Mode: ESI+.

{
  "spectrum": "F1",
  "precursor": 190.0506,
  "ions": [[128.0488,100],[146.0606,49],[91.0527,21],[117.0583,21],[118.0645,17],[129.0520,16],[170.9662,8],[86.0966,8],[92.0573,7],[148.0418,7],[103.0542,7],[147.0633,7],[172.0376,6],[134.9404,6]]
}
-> The ion is C10H8NO3+. A better scan would help confirm this. Observed at 0.8 min.

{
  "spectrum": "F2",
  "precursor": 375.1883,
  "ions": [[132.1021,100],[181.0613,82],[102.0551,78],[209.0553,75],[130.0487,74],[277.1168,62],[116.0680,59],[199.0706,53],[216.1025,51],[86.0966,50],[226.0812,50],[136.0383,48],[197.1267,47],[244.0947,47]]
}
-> Ion C15H27N4O7+, likely [M+H]+ of C15H26N4O7; structure open. Observed at 0.8 min.
Structure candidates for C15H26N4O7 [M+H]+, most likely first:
  Glu-Asn-Leu, CC(C)CC(NC(=O)C(CC(N)=O)NC(=O)C(N)CCC(=O)O)C(=O)O, p=0.07
  Asn-Glu-Ile, CCC(C)C(NC(=O)C(CCC(=O)O)NC(=O)C(N)CC(N)=O)C(=O)O, p=0.07
  none of these, p=0.86

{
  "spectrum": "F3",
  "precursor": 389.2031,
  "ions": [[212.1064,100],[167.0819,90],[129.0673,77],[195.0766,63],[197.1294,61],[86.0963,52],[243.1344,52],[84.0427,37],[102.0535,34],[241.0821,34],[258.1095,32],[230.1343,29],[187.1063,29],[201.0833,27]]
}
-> Best ion formula, uncertain: C16H29N4O7+. Observed at 1.0 min.
Structure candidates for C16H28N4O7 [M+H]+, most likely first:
  Glu-Gln-Ile, CCC(C)C(NC(=O)C(CCC(N)=O)NC(=O)C(N)CCC(=O)O)C(=O)O, p=0.14
  Glu-Gln-Leu, CC(C)CC(NC(=O)C(CCC(N)=O)NC(=O)C(N)CCC(=O)O)C(=O)O, p=0.08
  Gln-Glu-Ile, CCC(C)C(NC(=O)C(CCC(=O)O)NC(=O)C(N)CCC(N)=O)C(=O)O, p=0.05
  none of these, p=0.73

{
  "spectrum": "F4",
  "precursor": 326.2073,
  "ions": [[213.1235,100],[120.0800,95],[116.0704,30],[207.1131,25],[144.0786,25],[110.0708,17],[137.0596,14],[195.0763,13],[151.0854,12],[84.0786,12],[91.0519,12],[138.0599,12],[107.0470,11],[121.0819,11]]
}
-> Candidate ion formulas, none certain: C16H28N3O4+ 0.37. Fragments with one fitting formula: 116.0704 C5H10NO2+. Observed at 1.0 min.

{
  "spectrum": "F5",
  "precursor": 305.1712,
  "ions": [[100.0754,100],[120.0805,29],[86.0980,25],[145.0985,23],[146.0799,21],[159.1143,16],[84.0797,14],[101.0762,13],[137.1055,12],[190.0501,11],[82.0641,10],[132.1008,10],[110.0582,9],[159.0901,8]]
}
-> Ion C13H25N2O6+, likely [M+H]+ of C13H24N2O6; structure open. A better scan would help confirm this. Observed at 1.1 min.

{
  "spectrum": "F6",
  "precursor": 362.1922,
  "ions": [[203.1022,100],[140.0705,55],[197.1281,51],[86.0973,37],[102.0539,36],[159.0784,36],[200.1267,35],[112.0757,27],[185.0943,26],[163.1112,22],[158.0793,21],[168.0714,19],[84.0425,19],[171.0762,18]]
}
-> Candidate ion formulas, none certain: C15H28N3O7+ 0.17. Fragments with one fitting formula: 102.0539 C4H8NO2+, 86.0973 C5H12N+. Observed at 1.1 min.

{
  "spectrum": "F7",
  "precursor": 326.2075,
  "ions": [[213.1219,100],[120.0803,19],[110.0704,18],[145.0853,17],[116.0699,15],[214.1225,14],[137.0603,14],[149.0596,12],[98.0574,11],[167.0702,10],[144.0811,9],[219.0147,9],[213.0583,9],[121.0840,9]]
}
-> Best ion formula, uncertain: C16H28N3O4+. Observed at 1.1 min.
Structure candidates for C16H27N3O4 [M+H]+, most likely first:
  Ile-Pro-Pro, CCC(C)C(N)C(=O)N1CCCC1C(=O)N1CCCC1C(=O)O, p=0.22
  Leu-Pro-Pro, CC(C)CC(N)C(=O)N1CCCC1C(=O)N1CCCC1C(=O)O, p=0.09
  none of these, p=0.69

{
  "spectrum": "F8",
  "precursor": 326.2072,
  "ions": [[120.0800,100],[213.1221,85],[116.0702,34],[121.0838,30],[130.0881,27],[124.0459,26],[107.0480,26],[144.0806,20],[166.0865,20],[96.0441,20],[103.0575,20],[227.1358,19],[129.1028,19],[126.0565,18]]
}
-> Candidate ion formulas, none certain: C16H28N3O4+ 0.15. Fragments with one fitting formula: 144.0806 C10H10N+, 116.0702 C5H10NO2+. Observed at 1.2 min.

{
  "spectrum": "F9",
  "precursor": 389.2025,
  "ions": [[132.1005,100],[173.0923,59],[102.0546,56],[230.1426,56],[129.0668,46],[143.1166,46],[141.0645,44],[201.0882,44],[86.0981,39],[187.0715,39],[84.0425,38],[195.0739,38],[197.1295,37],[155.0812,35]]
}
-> Fragments with one fitting formula: 102.0546 C4H8NO2+. Observed at 1.2 min.

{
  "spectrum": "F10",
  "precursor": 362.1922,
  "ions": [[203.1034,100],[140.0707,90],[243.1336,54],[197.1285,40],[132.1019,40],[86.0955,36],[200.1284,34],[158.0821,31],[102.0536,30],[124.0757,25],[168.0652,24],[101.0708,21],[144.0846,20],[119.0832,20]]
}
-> Candidate ion formulas, none certain: C15H28N3O7+ 0.16. Fragments with one fitting formula: 102.0536 C4H8NO2+, 101.0708 C4H9N2O+, 86.0955 C5H12N+. Observed at 1.2 min.

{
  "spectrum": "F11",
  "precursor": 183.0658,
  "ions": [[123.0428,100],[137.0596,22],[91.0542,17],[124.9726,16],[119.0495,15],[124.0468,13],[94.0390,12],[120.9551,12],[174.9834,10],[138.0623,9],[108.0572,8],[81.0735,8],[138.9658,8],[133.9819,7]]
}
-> Ion C9H11O4+, likely [M+H]+ of C9H10O4; structure open. Observed at 1.2 min.

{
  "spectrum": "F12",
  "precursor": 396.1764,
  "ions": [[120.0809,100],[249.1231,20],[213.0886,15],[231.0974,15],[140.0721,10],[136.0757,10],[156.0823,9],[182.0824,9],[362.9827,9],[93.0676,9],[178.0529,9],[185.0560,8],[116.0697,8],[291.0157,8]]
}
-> Fragments with one fitting formula: 120.0809 C8H10N+, 116.0697 C5H10NO2+. Observed at 1.3 min.

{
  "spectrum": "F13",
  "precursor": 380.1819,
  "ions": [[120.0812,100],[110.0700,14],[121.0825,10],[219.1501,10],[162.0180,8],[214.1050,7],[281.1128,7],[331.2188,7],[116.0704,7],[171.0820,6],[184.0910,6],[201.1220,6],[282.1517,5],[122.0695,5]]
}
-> Best ion formula, uncertain: C18H26N3O6+. Observed at 1.3 min.

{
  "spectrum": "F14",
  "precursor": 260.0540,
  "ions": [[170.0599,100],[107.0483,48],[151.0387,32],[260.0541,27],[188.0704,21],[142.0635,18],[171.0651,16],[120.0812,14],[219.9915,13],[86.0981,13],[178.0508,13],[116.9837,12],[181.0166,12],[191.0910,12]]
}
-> Candidate ion formulas, none certain: C13H10NO5+ 0.31. Fragments with one fitting formula: 120.0812 C8H10N+. Observed at 1.5 min.

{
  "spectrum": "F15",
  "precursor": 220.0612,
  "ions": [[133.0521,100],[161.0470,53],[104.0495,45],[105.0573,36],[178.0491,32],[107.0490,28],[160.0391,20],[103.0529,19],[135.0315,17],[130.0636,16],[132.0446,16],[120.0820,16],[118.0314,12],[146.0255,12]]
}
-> Ion C11H10NO4+, likely [M+H]+ of C11H9NO4; structure open. Observed at 1.5 min.

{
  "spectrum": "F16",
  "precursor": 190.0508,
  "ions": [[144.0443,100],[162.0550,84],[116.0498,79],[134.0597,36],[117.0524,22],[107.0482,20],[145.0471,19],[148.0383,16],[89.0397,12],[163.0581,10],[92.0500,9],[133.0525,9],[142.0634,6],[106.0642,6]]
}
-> Reads as metal adduct ion. Observed at 1.6 min.

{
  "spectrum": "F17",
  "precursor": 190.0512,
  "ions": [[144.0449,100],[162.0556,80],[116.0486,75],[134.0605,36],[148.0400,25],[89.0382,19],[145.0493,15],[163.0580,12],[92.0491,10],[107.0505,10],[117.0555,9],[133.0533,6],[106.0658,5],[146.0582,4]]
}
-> Reads as metal adduct ion. Observed at 1.6 min.

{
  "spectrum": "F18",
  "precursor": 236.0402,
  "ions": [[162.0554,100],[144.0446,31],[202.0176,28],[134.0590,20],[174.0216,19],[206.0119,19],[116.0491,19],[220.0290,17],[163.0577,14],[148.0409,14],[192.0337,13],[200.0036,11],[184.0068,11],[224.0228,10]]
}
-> Unassigned. Observed at 1.7 min.

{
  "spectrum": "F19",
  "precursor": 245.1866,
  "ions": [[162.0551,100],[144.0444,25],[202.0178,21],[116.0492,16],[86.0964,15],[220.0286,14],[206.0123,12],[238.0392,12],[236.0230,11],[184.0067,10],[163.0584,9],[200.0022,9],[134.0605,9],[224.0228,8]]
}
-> Fragments with one fitting formula: 86.0964 C5H12N+. Observed at 1.7 min.

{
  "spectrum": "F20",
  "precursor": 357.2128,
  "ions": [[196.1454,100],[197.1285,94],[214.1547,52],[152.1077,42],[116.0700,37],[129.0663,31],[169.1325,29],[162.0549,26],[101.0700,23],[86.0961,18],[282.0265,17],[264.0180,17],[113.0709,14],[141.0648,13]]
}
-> Best ion formula, uncertain: C16H29N4O5+. Observed at 1.8 min.
Structure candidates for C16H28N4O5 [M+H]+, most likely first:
  Gln-Leu-Pro, CC(C)CC(NC(=O)C(N)CCC(N)=O)C(=O)N1CCCC1C(=O)O, p=0.15
  Gln-Ile-Pro, CCC(C)C(NC(=O)C(N)CCC(N)=O)C(=O)N1CCCC1C(=O)O, p=0.12
  Ile-Gln-Pro, CCC(C)C(N)C(=O)NC(CCC(N)=O)C(=O)N1CCCC1C(=O)O, p=0.07
  Leu-Gln-Pro, CC(C)CC(N)C(=O)NC(CCC(N)=O)C(=O)N1CCCC1C(=O)O, p=0.07
  none of these, p=0.59

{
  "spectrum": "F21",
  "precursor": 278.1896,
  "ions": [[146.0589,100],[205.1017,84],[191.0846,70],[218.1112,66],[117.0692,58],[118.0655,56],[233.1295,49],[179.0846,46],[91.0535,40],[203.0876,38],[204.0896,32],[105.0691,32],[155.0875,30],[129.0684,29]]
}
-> The ion is C20H24N+. Much of the strong signal is not assigned to this ion. Observed at 1.8 min.

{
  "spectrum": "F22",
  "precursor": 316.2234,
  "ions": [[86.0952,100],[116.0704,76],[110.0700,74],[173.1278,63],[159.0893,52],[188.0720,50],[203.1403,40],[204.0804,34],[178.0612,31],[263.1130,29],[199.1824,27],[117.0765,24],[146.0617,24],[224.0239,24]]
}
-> Best ion formula, uncertain: C15H30N3O4+. This spectrum alone may not be enough to confirm it. Much of the strong signal is not assigned to this ion. Observed at 1.8 min.

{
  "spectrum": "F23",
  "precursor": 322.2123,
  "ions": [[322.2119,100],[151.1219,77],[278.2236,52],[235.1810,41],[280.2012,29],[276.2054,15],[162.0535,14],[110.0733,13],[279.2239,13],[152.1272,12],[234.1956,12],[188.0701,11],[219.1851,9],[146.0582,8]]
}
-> Best ion formula, uncertain: C17H28N3O3+. A better scan would help confirm this. Observed at 1.8 min.
Structure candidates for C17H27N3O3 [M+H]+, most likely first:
  CC(=O)NC(CCCCNCCCCc1cccnc1)C(=O)O (in silico), p=0.12
  none of these, p=0.88

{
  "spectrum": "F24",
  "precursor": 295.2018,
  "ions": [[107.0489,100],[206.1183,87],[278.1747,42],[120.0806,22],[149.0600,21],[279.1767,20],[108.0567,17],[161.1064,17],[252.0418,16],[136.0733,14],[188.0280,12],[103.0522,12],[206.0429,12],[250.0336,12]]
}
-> Ion C16H27N2O3+, likely [M+H]+ of C16H26N2O3; structure open. Observed at 1.9 min.

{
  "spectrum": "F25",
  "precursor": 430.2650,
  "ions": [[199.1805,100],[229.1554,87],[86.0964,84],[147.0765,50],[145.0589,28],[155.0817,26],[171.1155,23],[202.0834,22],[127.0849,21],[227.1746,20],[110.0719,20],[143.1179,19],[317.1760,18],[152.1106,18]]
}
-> Fragments with one fitting formula: 86.0964 C5H12N+. Observed at 1.9 min.

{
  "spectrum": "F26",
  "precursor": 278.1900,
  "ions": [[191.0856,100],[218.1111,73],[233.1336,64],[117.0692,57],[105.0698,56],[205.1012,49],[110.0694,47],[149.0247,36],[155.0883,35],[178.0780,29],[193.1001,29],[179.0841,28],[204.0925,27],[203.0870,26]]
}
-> The ion is C20H24N+. Observed at 1.9 min.

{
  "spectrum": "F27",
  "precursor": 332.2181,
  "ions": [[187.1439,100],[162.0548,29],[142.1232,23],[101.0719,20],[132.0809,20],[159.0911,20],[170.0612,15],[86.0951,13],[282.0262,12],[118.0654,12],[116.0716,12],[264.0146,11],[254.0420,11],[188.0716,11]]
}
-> Best ion formula, uncertain: C15H30N3O5+. Observed at 1.9 min.

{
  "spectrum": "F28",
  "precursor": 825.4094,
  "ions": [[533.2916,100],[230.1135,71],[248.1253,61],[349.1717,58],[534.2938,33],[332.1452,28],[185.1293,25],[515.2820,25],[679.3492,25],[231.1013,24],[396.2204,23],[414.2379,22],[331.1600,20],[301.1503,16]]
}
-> Neutral losses: C6H10O4 to 679.3492. Observed at 2.0 min.

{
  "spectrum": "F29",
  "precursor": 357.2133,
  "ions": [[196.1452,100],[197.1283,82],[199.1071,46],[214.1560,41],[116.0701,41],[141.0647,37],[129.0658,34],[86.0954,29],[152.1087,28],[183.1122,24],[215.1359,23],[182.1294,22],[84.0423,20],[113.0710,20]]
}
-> Best ion formula, uncertain: C16H29N4O5+. This spectrum alone may not be enough to confirm it. Observed at 2.0 min.

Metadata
Species: Mus musculus
MS platform: maXis
Study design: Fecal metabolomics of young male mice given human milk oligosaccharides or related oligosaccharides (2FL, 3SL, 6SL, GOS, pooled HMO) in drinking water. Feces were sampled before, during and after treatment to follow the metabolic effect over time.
Material: feces
Time: day after treatment: d14
Treatment: pHMO in drinking water
Method: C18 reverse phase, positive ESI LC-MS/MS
Treatment stage: Post-treatment
